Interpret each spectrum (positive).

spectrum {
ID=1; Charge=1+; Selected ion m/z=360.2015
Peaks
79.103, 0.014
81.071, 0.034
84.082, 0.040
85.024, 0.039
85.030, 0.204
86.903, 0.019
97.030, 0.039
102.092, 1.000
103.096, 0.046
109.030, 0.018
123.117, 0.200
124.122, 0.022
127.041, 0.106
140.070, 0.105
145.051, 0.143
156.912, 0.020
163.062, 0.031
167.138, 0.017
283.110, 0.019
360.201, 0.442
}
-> C17H30NO7+; most likely C17H29NO7 as [M+H]+. No structure assigned. This scan alone may not settle the call. (p = 0.86). RT 77 s.
Chance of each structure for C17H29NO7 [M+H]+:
- CC1(C)CC(OC(=O)CC(CC(=O)O)C(=O)O)CC(C)(C)N1CCO (in silico) (11%)
- something else (89%)

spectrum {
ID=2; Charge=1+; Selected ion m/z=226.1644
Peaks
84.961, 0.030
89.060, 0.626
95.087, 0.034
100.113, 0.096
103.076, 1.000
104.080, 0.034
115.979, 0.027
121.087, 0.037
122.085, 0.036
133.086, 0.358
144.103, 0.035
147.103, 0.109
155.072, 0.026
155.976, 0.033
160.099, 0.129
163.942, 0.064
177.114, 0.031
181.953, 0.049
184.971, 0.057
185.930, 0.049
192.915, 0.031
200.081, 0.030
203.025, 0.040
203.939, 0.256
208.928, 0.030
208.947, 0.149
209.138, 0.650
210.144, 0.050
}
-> Precursor loses NH3 to 209.138. Likely COCCOCCOCCOCCO (C9H20O5, [M+NH4]+). Likely class: Organooxygen compounds. (p = 0.81). RT 77 s.
Chance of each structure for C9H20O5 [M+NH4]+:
- COCCOCCOCCOCCO (81%)
- something else (19%)

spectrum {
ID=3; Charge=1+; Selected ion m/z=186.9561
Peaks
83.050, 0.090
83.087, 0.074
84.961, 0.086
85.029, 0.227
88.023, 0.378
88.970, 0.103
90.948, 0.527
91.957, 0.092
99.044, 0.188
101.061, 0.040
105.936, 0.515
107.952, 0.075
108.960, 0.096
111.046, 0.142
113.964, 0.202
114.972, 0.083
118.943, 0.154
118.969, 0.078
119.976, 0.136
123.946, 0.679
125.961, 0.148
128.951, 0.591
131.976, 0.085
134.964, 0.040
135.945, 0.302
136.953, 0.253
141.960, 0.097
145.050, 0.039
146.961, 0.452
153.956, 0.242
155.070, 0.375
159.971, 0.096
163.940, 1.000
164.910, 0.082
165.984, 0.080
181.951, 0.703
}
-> Reads as inorganic or metal-containing ion. (p = 0.80). RT 81 s.

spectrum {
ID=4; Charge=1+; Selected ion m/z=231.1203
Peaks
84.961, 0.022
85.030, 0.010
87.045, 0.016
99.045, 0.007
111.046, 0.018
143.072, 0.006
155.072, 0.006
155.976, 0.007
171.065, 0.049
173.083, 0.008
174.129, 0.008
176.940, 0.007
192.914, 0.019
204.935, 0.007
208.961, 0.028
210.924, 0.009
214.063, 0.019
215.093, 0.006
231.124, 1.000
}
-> No annotation. RT 83 s.

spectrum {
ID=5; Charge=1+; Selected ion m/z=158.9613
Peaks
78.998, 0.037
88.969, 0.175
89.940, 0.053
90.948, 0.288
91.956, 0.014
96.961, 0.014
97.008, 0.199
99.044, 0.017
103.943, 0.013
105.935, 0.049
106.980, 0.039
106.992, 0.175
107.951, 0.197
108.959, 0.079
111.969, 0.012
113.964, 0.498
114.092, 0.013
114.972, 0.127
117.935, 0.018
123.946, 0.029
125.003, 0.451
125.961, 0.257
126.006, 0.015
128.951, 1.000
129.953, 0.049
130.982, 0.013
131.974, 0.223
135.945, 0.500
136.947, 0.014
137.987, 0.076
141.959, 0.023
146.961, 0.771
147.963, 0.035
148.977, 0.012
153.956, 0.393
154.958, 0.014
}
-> Reads as inorganic or metal-containing ion. (p = 0.80). RT 84 s.

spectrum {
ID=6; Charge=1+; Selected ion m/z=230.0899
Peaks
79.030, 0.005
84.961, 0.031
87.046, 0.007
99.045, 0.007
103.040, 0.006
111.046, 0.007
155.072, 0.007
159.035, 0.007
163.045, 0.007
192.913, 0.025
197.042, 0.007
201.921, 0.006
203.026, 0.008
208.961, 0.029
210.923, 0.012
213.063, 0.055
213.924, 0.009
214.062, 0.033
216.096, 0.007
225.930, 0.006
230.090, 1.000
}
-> Precursor loses NH3 to 213.063. Ion formula C10H13N3NaO2+; adduct and structure open. This ion alone may not settle the call. RT 84 s.

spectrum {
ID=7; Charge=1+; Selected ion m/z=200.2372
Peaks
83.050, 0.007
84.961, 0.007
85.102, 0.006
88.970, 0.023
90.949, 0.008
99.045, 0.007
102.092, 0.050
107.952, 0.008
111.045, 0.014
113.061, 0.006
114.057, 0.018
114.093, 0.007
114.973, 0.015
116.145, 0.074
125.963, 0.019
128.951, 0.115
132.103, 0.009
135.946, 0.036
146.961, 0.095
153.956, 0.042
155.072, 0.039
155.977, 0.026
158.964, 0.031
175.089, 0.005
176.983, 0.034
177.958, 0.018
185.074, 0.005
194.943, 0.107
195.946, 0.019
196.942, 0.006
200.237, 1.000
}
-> Best ion formula, uncertain: C13H30N+. This scan alone may not settle the call. RT 84 s.

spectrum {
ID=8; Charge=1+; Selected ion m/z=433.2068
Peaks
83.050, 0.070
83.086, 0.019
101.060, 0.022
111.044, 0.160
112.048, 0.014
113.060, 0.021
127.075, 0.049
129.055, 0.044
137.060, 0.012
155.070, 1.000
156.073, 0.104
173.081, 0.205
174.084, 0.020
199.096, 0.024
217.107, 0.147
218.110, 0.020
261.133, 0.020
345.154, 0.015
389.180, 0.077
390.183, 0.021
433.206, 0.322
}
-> [M+H]+ of C20H32O10; best candidate, uncertain: 1,4,7,14,17,20-hexaoxacyclohexacosane-8,13,21,26-tetrone, O=C1CCCCC(=O)OCCOCCOC(=O)CCCCC(=O)OCCOCCO1. Likely class: Carboxylic acids and derivatives. (p = 0.67). RT 84 s.
Chance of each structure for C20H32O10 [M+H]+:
- 1,4,7,14,17,20-hexaoxacyclohexacosane-8,13,21,26-tetrone, O=C1CCCCC(=O)OCCOCCOC(=O)CCCCC(=O)OCCOCCO1 (67%)
- something else (33%)

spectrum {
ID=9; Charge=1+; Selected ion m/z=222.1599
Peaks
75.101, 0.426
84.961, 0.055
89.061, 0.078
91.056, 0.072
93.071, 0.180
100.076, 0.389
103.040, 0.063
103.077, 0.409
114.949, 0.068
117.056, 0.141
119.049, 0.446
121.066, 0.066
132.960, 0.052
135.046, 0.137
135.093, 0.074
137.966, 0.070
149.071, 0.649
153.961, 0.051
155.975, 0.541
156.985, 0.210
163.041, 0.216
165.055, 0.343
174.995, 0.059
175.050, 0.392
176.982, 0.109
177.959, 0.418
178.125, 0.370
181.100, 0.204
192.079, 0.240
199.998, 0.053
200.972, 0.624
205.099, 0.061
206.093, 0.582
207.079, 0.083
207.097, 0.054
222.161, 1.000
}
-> C12H20N3O+; most likely C12H19N3O as [M+H]+. No structure assigned. Some main peaks are unassigned, so the spectrum may be mixed. RT 85 s.

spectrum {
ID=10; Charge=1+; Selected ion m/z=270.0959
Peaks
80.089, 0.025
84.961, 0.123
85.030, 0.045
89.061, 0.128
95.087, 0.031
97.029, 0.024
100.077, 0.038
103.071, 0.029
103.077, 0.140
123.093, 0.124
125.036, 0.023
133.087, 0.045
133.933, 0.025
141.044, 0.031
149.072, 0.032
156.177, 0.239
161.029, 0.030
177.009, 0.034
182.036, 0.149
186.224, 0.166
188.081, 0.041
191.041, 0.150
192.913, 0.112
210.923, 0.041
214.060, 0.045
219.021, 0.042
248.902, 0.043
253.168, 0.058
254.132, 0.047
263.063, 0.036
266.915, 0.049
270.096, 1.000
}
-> Fragments with one fitting formula: 123.093 C7H11N2+, 100.077 C5H10NO+, 95.087 C7H11+, 89.061 C4H9O2+, 85.030 C4H5O2+. Often a marker: 89.061 (polyethylene glycol unit); isomers are possible. RT 86 s.

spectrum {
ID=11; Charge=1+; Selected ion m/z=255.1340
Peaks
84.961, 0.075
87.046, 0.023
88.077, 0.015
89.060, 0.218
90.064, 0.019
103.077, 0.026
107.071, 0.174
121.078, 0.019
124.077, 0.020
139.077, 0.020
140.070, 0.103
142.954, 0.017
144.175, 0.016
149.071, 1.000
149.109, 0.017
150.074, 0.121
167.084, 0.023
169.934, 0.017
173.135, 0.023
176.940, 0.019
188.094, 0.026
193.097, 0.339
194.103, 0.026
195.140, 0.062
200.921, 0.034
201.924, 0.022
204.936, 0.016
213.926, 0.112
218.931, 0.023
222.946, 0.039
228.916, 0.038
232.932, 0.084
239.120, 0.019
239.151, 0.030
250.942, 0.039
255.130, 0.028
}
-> [M+H]+ of C12H18N2O4; a weak lead is Cc1ccc(NC(=O)OCCOCCO)cc1N or something close to it. (p = 0.51). RT 87 s.
Chance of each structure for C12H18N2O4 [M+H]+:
- Cc1ccc(NC(=O)OCCOCCO)cc1N (39%)
- Cc1ccc(N)cc1NC(=O)OCCOCCO (21%)
- Cc1c(N)cccc1NC(=O)OCCOCCO (15%)
- something else (25%)

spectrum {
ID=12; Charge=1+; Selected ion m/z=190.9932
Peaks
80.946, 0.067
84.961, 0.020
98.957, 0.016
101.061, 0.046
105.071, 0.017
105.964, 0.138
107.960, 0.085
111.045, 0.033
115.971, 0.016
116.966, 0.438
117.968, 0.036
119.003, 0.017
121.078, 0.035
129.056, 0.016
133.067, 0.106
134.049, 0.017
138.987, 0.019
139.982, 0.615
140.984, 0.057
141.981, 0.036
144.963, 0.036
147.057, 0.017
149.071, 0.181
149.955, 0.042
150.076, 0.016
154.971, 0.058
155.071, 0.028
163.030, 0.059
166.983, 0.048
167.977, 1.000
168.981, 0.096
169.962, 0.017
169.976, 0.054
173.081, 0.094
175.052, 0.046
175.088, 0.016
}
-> Reads as inorganic or metal-containing ion. (p = 0.80). RT 87 s.

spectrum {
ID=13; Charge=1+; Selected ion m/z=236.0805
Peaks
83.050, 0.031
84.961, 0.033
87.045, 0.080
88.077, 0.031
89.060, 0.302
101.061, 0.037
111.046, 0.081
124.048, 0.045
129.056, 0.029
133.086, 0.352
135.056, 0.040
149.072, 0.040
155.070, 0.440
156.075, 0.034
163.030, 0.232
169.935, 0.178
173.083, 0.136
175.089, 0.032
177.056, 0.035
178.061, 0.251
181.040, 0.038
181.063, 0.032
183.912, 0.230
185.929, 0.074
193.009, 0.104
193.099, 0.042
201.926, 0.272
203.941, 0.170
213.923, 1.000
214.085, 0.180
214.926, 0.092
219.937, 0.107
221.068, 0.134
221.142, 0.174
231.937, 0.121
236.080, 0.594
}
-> Fragments with one fitting formula: 111.046 C6H7O2+, 89.060 C4H9O2+, 87.045 C4H7O2+. Often a marker: 89.060 (polyethylene glycol unit); isomers are possible. RT 89 s.

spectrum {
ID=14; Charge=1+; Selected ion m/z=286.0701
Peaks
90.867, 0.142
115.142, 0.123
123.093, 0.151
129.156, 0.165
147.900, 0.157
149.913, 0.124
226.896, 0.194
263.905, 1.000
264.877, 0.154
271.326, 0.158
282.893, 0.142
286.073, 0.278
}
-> Reads as inorganic or metal-containing ion. This scan alone may not settle the call. (p = 0.76). RT 89 s.

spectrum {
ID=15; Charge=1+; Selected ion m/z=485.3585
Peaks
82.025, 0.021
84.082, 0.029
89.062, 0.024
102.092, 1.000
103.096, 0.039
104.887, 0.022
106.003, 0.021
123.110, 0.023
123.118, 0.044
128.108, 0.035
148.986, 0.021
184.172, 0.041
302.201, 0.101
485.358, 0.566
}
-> Likely CC1(C)CC(OC(=O)CCC(=O)OC2CC(C)(C)N(CCO)C(C)(C)C2)CC(C)(C)N1CCO (C26H48N2O6, [M+H]+). Likely class: Piperidines. (p = 0.72). RT 90 s.
Chance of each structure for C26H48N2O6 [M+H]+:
- CC1(C)CC(OC(=O)CCC(=O)OC2CC(C)(C)N(CCO)C(C)(C)C2)CC(C)(C)N1CCO (72%)
- CCON1C(C)(C)CC(OC(=O)CCC(=O)OC2CC(C)(C)N(OCC)C(C)(C)C2)CC1(C)C (4%)
- something else (24%)

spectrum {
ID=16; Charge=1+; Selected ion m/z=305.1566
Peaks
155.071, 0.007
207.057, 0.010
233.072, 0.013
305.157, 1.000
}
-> Best ion formula, uncertain: C12H26NaO7+. This scan alone may not settle the call. RT 91 s.

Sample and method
Species: Homo sapiens
Instrument: Q Exactive
Study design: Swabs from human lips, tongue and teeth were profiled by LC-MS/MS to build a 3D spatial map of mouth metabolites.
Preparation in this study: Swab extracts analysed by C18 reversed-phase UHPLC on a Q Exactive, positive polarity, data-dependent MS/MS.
Material: mouth swab
Method: C18 RP-UHPLC, Q Exactive, positive mode
Title: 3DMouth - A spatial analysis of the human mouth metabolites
Keywords: Human, Swab, Mouth, Teeth
Repository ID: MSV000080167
